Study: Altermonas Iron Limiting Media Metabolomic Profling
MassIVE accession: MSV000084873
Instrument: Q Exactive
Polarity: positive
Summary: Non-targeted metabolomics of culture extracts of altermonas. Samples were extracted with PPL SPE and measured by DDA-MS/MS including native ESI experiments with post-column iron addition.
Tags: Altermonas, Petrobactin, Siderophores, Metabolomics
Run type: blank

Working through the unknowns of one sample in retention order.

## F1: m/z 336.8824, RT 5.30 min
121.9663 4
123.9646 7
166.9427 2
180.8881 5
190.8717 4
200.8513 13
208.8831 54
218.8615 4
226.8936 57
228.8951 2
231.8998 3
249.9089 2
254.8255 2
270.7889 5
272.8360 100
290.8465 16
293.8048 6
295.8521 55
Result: Likely inorganic or metal-containing ion. Estimated probability 0.65.

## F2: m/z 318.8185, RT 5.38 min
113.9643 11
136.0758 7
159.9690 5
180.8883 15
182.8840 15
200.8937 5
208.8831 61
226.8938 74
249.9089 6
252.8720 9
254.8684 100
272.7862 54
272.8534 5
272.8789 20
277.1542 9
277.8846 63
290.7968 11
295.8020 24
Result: Likely inorganic or metal-containing ion. Estimated probability 0.80.

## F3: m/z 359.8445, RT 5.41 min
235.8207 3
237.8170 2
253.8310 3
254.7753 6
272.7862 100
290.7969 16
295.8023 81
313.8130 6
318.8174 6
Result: Likely inorganic or metal-containing ion. Estimated probability 0.80.

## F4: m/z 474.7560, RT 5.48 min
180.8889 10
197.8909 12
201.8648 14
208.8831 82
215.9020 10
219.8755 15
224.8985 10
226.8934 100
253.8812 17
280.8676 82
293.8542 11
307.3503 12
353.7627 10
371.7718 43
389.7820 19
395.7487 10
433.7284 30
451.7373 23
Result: Likely inorganic or metal-containing ion. Estimated probability 0.80.

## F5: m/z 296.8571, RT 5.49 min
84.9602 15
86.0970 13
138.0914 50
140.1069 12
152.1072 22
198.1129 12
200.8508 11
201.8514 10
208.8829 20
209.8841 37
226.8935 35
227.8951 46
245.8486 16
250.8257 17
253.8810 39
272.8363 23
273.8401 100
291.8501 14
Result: Likely inorganic or metal-containing ion. Estimated probability 0.80.

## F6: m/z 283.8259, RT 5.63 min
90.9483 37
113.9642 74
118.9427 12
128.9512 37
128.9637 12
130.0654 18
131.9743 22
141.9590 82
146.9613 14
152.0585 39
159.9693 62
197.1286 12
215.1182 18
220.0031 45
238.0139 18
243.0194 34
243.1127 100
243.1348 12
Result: Likely inorganic or metal-containing ion. Estimated probability 0.80.

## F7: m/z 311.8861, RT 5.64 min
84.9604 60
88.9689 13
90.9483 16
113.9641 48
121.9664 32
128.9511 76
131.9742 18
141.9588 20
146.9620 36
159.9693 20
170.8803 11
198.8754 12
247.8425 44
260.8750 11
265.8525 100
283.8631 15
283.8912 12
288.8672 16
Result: Likely inorganic or metal-containing ion. Estimated probability 0.80.

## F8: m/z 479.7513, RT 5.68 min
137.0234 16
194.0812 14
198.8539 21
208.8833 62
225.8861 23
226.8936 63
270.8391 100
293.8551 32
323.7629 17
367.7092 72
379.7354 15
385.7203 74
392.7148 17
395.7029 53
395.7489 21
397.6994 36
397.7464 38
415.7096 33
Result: Likely inorganic or metal-containing ion. Estimated probability 0.80.
